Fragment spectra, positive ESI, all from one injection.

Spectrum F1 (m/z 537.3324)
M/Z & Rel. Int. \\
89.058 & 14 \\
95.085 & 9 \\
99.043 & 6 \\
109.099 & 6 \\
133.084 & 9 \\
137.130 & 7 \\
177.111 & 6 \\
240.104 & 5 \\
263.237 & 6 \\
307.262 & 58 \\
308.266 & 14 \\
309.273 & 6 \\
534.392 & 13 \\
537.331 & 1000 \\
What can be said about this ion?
Small ions: 95.085 C7H11+, 89.058 C4H9O2+. Possible markers: 89.058 (polyethylene glycol unit). Observed at 476 s.

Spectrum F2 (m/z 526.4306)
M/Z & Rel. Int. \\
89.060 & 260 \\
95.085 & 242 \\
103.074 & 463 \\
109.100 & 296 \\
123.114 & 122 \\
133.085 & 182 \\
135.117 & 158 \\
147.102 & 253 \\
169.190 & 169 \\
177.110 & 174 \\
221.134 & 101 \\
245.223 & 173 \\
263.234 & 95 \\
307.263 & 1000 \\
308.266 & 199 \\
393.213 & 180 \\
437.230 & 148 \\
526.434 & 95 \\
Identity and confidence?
Ion formula probably C27H60NO8+. The call may need more than this one scan. Confidence 0.66. Observed at 476 s.
Peak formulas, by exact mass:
m/z 95.085 C7H11+
m/z 103.074 C5H11O2+
m/z 109.100 C8H13+
m/z 123.114 C9H15+
m/z 221.134 C10H21O5+
m/z 245.223 C18H29+
m/z 263.234 C18H31O+

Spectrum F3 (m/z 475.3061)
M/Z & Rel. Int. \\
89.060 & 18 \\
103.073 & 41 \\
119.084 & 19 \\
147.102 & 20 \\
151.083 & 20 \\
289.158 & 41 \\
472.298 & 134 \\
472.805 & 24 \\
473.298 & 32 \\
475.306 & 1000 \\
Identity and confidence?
Small ions: 119.084 C9H11+, 89.060 C4H9O2+. Observed at 458 s.

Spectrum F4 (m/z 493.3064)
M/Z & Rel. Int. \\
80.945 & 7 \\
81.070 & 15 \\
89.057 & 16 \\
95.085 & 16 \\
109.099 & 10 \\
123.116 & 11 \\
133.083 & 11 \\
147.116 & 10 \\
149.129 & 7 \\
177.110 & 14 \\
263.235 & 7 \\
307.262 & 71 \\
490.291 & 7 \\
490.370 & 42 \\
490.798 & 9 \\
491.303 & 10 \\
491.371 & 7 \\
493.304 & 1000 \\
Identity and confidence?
Ion formula probably C30H41N2O4+. This scan alone may not settle the call. Confidence 0.76. Observed at 478 s.
Peak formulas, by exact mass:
m/z 81.070 C6H9+
m/z 95.085 C7H11+
m/z 109.099 C8H13+
m/z 123.116 C9H15+
m/z 147.116 C11H15+
m/z 149.129 C11H17+
m/z 263.235 C18H31O+
m/z 307.262 C20H35O2+
m/z 493.304 precursor

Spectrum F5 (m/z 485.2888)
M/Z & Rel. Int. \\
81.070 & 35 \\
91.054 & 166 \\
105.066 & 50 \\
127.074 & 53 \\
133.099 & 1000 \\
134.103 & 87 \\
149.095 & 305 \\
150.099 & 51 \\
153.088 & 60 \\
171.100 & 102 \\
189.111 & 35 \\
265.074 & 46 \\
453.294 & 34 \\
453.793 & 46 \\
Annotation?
[M+H]+ of C29H40O6, probably CCCc1ccc(C2OC(C(O)CO)C3OC(c4ccc(CCC)cc4)OC(CCC)C3O2)cc1. Likely class: Benzene and substituted derivatives. Confidence 0.73. Observed at 460 s.
Peak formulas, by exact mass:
m/z 91.054 C7H7+ benzyl/tropylium
m/z 127.074 C7H11O2+
m/z 133.099 C10H13+
m/z 149.095 C10H13O+
m/z 153.088 C9H13O2+
m/z 171.100 C9H15O3+
Possible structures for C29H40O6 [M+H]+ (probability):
CCCc1ccc(C2OC(C(O)CO)C3OC(c4ccc(CCC)cc4)OC(CCC)C3O2)cc1, p=0.73
other, p=0.27

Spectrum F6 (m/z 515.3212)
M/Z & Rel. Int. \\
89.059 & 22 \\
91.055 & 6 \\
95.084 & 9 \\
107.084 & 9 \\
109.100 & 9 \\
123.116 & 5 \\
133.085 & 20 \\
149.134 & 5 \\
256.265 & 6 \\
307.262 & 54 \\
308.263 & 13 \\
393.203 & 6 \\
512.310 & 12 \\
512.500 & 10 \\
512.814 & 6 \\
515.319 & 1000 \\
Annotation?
Small ions: 123.116 C9H15+, 109.100 C8H13+, 89.059 C4H9O2+. Possible markers: 89.059 (polyethylene glycol unit). Observed at 476 s.

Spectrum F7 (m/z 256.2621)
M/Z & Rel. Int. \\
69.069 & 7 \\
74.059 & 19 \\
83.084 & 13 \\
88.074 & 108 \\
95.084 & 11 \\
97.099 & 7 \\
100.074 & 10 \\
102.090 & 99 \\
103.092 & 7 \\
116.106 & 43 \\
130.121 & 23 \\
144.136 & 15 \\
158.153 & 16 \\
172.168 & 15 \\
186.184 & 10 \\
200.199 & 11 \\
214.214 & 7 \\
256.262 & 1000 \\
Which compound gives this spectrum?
[M+H]+ of C16H33NO; probably amylamine-C11:0, CCCCCCCCCCC(=O)NCCCCC or a near isomer. Likely class: Fatty Acyls. Confidence 0.73. Observed at 474 s.
Peak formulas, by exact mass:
m/z 69.069 C5H9+
m/z 74.059 C3H8NO+
m/z 83.084 C6H11+
m/z 88.074 C4H10NO+
m/z 95.084 C7H11+
m/z 97.099 C7H13+
m/z 100.074 C5H10NO+
m/z 102.090 C5H12NO+
m/z 116.106 C6H14NO+
m/z 130.121 C7H16NO+
m/z 144.136 C8H18NO+
m/z 158.153 C9H20NO+ loss of C7H14
m/z 172.168 C10H22NO+ loss of C6H12
m/z 186.184 C11H24NO+ loss of C5H10
m/z 200.199 C12H26NO+ loss of C4H8
m/z 214.214 C13H28NO+ loss of C3H6
m/z 256.262 precursor

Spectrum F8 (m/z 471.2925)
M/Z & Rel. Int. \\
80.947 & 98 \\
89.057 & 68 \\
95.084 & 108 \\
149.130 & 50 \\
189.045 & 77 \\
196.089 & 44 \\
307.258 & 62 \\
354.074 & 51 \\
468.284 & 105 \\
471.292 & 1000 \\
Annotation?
Ion formula probably C25H43O8+. This scan alone may not settle the call. Observed at 479 s.

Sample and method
Source given for the study: Marine Sediment
MS platform: impact
Study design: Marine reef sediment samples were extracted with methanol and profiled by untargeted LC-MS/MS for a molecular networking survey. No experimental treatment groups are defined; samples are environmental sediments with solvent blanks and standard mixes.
Material: marine reef sediment
Extract: 50% methanol
Method: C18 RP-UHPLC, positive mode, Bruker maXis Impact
Title: SEED Sediment Samples Dec 2018
Keywords: Marine Sediment, Reef, Soil
Repository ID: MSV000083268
